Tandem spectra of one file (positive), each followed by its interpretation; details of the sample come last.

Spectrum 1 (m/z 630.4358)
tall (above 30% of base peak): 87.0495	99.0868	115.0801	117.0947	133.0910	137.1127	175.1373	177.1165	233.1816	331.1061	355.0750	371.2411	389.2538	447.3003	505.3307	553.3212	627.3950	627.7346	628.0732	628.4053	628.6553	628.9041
Reads as siloxane background ion. A better scan would help confirm this. Estimated probability 0.87. It comes off at 542 s.

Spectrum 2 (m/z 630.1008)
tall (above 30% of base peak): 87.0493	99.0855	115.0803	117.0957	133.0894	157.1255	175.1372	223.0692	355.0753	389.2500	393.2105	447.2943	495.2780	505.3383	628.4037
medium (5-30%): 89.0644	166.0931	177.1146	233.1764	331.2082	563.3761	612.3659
Reads as siloxane background ion. A better scan would help confirm this. Estimated probability 0.90. It comes off at 543 s.

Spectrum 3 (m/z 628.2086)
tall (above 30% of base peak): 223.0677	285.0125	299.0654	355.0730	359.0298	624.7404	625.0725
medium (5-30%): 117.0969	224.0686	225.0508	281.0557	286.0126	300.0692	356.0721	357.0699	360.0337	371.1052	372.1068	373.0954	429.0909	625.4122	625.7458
Reads as siloxane background ion. Estimated probability 0.95. It comes off at 546 s.

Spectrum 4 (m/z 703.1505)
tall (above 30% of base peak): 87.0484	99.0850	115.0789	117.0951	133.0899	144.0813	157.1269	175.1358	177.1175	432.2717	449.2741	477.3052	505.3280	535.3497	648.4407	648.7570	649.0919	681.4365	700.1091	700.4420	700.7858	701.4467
Reads as siloxane background ion. A better scan would help confirm this. Estimated probability 0.93. It comes off at 570 s.

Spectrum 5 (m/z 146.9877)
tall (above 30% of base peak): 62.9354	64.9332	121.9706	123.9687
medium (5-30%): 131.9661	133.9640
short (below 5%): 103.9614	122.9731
Reads as inorganic or metal-containing ion. Estimated probability 0.80. It comes off at 573 s.

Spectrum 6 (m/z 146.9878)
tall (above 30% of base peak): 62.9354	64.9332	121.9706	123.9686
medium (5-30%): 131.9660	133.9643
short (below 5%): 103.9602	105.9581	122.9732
Reads as inorganic or metal-containing ion. Estimated probability 0.80. It comes off at 604 s.

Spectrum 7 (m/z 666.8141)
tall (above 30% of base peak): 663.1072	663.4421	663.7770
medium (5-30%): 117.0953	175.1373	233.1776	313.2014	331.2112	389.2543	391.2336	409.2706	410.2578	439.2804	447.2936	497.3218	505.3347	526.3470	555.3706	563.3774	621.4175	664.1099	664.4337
Reads as inorganic or metal-containing ion. A better scan would help confirm this. Estimated probability 0.57. It comes off at 609 s.

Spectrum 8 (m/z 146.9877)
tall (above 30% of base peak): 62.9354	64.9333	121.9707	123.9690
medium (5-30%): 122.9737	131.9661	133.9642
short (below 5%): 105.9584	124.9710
Reads as inorganic or metal-containing ion. Estimated probability 0.80. It comes off at 638 s.

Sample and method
Mass spectrometer: impact
Study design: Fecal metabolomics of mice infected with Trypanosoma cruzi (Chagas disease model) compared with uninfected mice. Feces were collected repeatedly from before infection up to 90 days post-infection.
Method: LC-MS C18 positive ESI, maXis Impact
Run type: pooled QC
